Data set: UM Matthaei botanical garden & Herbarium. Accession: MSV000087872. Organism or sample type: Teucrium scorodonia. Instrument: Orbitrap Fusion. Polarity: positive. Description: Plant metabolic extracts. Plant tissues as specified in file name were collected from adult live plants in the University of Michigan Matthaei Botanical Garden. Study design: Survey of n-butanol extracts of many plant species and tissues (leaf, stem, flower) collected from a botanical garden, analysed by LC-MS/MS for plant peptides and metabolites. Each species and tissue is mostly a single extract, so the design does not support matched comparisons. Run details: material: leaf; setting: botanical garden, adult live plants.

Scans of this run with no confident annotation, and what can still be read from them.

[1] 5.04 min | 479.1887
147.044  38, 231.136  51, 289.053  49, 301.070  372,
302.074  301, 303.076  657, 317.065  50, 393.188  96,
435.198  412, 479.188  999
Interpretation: C22H32NaO10+; most likely C22H32O10 as [M+Na]+. No structure assigned.

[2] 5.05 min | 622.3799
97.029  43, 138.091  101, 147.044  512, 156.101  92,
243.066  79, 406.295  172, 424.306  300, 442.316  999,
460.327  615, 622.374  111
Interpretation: C30H56NO12+; most likely C30H55NO12 as [M+H]+. No structure assigned.
Annotated peaks: m/z 622.374 precursor; m/z 460.327 C24H46NO7+ loss of C6H10O5; m/z 442.316 C24H44NO6+ loss of C6H12O6; m/z 424.306 C24H42NO5+ loss of C6H14O7; m/z 243.066 C14H11O4+; m/z 156.101 C8H14NO2+; m/z 147.044 C9H7O2+; m/z 138.091 C8H12NO+; m/z 97.029 C5H5O2+

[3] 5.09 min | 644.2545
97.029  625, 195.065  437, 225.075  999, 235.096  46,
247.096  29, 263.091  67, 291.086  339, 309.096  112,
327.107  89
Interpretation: [M+NH4]+ of C29H38O15; a weak lead is COc1cc(C(=O)OCC2(O)COC(OCC3OC(OCCc4ccc(O)cc4)C(O)C(O)C3O)C2O)cc(OC)c1OC or something close to it. Class: Tannins.
Candidates for C29H38O15 [M+NH4]+, with the chance of each: COc1cc(C(=O)OCC2(O)COC(OCC3OC(OCCc4ccc(O)cc4)C(O)C(O)C3O)C2O)cc(OC)c1OC (0.24); none of these (0.76)
Annotated peaks: m/z 327.107 C15H19O8+; m/z 309.096 C15H17O7+; m/z 291.086 C15H15O6+; m/z 263.091 C14H15O5+; m/z 235.096 C13H15O4+; m/z 225.075 C11H13O5+; m/z 195.065 C10H11O4+; m/z 97.029 C5H5O2+

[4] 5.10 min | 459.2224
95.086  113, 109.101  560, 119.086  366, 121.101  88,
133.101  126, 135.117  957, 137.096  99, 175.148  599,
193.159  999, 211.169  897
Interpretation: [M+H]+ of C22H34O10; a weak lead is CC1=CC(=O)CC(C)(C)C1CCC(C)OC1OC(COC(=O)CC(=O)O)C(O)C(O)C1O or something close to it. Class: Fatty Acyls.
Candidates for C22H34O10 [M+H]+, with the chance of each: CC1=CC(=O)CC(C)(C)C1CCC(C)OC1OC(COC(=O)CC(=O)O)C(O)C(O)C1O (0.70); none of these (0.30)
Annotated peaks: m/z 211.169 C13H23O2+; m/z 193.159 C13H21O+; m/z 175.148 C13H19+; m/z 137.096 C9H13O+; m/z 135.117 C10H15+; m/z 133.101 C10H13+; m/z 121.101 C9H13+; m/z 119.086 C9H11+; m/z 109.101 C8H13+; m/z 95.086 C7H11+

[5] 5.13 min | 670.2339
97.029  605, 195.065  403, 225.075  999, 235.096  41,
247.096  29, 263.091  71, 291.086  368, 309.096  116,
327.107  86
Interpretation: Best ion formula, uncertain: C30H40NO16+.
Annotated peaks: m/z 327.107 C15H19O8+; m/z 309.096 C15H17O7+; m/z 291.086 C15H15O6+; m/z 263.091 C14H15O5+; m/z 235.096 C13H15O4+; m/z 225.075 C11H13O5+; m/z 195.065 C10H11O4+; m/z 97.029 C5H5O2+

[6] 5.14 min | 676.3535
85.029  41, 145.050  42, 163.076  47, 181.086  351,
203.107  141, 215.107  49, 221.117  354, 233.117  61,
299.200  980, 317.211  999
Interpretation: [M+NH4]+ of C32H50O14; a weak lead is CC(CO)c1cc2c(c(O)c1OC1OC(CO)C(O)C(O)C1O)C1(C)CCC(OC3OC(CO)C(O)C(O)C3O)C(C)(C)C1CC2 or something close to it. Class: Prenol lipids.
Annotated peaks: m/z 317.211 C20H29O3+; m/z 299.200 C20H27O2+; m/z 233.117 C14H17O3+; m/z 221.117 C13H17O3+; m/z 215.107 C14H15O2+; m/z 203.107 C13H15O2+; m/z 181.086 C10H13O3+; m/z 163.076 C10H11O2+; m/z 145.050 C6H9O4+; m/z 85.029 C4H5O2+

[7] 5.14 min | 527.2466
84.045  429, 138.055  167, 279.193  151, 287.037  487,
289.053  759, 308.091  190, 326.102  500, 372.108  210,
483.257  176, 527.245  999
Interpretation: C24H40NaO11+; most likely C24H40O11 as [M+Na]+. No structure assigned. A better scan would help confirm this.
Annotated peaks: m/z 527.245 precursor; m/z 483.257 C23H40NaO9+ loss of CO2; m/z 289.053 C9H14NaO9+; m/z 287.037 C9H12NaO9+; m/z 279.193 C15H28NaO3+

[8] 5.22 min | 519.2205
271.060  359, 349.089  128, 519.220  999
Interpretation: Best ion formula, uncertain: C25H36NaO10+.
Annotated peaks: m/z 519.220 precursor; m/z 349.089 C15H18NaO8+ loss of C10H18O2; m/z 271.060 C15H11O5+
